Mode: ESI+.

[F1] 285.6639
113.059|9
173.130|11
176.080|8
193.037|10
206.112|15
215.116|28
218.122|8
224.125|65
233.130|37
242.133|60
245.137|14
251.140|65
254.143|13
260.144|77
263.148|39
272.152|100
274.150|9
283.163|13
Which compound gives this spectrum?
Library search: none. No confident formula. Observed at 5.2 min.

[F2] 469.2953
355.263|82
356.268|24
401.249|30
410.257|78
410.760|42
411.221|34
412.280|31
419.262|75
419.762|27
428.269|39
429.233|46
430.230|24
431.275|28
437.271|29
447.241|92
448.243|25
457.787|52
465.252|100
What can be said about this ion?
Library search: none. No confident formula. Mass differences fit CH4O to 437.271. Observed at 5.2 min.

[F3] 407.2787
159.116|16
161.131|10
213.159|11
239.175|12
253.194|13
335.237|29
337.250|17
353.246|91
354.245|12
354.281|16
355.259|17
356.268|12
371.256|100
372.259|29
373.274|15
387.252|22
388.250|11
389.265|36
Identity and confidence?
The ion is C24H39O5+. Observed at 5.2 min.

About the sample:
Species: Mus musculus
Acquired on: maXis
Preparation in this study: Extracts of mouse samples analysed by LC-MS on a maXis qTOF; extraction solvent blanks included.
Model: STAM
Genotype: Pigr knockout
Study: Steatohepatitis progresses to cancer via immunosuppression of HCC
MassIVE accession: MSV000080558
